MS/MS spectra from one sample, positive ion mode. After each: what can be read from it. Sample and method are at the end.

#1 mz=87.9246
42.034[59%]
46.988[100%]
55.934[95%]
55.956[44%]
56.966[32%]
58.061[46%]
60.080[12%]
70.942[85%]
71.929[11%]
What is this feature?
Reads as inorganic or metal-containing ion.

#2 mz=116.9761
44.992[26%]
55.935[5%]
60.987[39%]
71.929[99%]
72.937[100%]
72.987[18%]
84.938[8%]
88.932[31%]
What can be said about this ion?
Reads as inorganic or metal-containing ion.

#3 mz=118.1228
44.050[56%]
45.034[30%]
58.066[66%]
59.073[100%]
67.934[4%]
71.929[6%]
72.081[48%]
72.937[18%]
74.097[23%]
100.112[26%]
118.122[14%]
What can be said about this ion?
[M+H]+ of C6H15NO, probably N,N-Diethylethanolamine, CCN(CC)CCO. Class: Organonitrogen compounds.
Ranked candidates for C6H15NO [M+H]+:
- N,N-Diethylethanolamine, CCN(CC)CCO (80%)
- not listed (20%)
Fragment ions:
- m/z 118.122 precursor
- m/z 100.112 C6H14N+ (loss of H2O)
- m/z 74.097 C4H12N+ (loss of C2H4O)
- m/z 72.081 C4H10N+ (loss of C2H6O)
- m/z 58.066 C3H8N+ (loss of C3H8O)
- m/z 45.034 C2H5O+ (loss of C4H11N)
- m/z 44.050 C2H6N+ (loss of C4H10O)

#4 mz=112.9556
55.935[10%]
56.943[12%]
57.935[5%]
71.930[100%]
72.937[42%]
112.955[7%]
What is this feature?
Reads as inorganic or metal-containing ion.

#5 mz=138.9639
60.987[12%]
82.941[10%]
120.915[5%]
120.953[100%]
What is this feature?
Reads as inorganic or metal-containing ion.

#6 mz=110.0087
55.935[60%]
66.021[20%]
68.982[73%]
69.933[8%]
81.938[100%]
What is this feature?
Reads as inorganic or metal-containing ion.

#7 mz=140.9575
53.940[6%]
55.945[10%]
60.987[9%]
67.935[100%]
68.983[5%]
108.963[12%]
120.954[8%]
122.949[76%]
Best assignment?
Reads as inorganic or metal-containing ion.

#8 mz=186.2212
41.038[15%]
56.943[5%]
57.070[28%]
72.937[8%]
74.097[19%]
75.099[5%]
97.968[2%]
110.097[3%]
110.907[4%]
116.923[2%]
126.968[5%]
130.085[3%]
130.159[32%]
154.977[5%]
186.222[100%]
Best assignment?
Best ion formula, uncertain: C12H28N+. The call may need more than this one scan.
Fragment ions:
- m/z 186.222 precursor
- m/z 130.159 C8H20N+ (loss of C4H8)
- m/z 74.097 C4H12N+
- m/z 57.070 C4H9+
- m/z 41.038 C3H5+

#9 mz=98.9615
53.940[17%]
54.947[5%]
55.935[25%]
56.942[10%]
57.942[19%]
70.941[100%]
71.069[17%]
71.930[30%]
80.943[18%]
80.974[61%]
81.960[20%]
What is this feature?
Reads as inorganic or metal-containing ion.

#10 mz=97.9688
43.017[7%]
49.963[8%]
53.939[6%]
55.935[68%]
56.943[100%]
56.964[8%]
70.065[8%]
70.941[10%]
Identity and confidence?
Reads as inorganic or metal-containing ion.

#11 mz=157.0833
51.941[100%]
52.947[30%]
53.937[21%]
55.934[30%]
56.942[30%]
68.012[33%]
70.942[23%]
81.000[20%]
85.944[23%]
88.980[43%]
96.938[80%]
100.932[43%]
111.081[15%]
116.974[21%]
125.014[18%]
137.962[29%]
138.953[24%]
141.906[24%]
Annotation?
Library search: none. Formula: undetermined.

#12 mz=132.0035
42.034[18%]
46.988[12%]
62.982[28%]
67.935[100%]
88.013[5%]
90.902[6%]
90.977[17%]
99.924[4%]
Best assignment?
Reads as inorganic or metal-containing ion.

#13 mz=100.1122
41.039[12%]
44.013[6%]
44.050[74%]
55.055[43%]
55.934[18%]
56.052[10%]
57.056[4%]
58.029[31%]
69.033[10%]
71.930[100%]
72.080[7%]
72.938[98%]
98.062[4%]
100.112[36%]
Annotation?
Ion C6H14N+, likely [M+H]+ of C6H13N; structure open. Some main peaks are unassigned, so the spectrum may be mixed.

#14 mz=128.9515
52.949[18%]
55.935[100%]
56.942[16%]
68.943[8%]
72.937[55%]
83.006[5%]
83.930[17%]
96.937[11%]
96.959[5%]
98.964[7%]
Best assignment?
Reads as inorganic or metal-containing ion.

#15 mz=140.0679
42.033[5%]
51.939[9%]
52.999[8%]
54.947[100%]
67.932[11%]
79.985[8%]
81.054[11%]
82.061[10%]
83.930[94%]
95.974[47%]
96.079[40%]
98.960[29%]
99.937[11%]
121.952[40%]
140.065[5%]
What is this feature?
Best ion formula, uncertain: C5H11NNaO2+. The call may need more than this one scan. Some main peaks are unassigned, so the spectrum may be mixed.

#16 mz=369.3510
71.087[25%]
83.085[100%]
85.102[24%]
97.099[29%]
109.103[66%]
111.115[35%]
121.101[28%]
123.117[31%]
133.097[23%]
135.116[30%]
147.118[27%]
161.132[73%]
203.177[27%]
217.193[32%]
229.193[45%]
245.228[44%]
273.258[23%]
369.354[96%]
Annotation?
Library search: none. Formula: undetermined. Low-mass fragments fit 161.132 C12H17+, 133.097 C5H13N2O2+, 123.117 C9H15+, 121.101 C9H13+, 83.085 C6H11+.

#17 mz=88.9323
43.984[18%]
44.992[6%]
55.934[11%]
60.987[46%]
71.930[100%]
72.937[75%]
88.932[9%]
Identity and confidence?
Reads as inorganic or metal-containing ion.

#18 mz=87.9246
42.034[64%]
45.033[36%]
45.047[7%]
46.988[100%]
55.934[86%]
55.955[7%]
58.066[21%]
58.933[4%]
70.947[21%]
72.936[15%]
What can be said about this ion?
Reads as inorganic or metal-containing ion.

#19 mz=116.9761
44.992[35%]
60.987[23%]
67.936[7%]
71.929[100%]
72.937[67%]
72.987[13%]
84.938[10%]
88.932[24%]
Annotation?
Reads as inorganic or metal-containing ion.

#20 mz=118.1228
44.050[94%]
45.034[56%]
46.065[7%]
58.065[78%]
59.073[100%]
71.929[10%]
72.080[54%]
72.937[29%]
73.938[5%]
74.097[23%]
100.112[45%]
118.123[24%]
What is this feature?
[M+H]+ of C6H15NO, probably N,N-Diethylethanolamine, CCN(CC)CCO. Class: Organonitrogen compounds.
Ranked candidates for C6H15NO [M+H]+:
- N,N-Diethylethanolamine, CCN(CC)CCO (79%)
- not listed (21%)
Fragment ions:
- m/z 118.123 precursor
- m/z 100.112 C6H14N+ (loss of H2O)
- m/z 74.097 C4H12N+ (loss of C2H4O)
- m/z 72.080 C4H10N+ (loss of C2H6O)
- m/z 58.065 C3H8N+ (loss of C3H8O)
- m/z 46.065 C2H8N+ (loss of C4H8O)
- m/z 45.034 C2H5O+ (loss of C4H11N)
- m/z 44.050 C2H6N+ (loss of C4H10O)

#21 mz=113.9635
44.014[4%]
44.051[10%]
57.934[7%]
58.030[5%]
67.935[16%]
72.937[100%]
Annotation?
Reads as inorganic or metal-containing ion.

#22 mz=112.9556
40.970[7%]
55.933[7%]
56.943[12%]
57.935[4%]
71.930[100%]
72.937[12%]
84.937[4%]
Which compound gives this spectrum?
Reads as inorganic or metal-containing ion.

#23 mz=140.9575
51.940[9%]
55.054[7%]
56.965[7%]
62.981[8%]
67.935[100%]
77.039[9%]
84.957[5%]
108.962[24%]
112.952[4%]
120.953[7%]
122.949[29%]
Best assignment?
Reads as inorganic or metal-containing ion.

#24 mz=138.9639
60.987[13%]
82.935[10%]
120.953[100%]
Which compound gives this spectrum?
Reads as inorganic or metal-containing ion.

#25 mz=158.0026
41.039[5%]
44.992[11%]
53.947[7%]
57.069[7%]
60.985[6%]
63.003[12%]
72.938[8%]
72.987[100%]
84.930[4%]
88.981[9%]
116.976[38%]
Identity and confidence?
Reads as inorganic or metal-containing ion.

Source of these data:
Sample origin: Homo sapiens
Instrument: 6545 Q-TOF LC/MS
Study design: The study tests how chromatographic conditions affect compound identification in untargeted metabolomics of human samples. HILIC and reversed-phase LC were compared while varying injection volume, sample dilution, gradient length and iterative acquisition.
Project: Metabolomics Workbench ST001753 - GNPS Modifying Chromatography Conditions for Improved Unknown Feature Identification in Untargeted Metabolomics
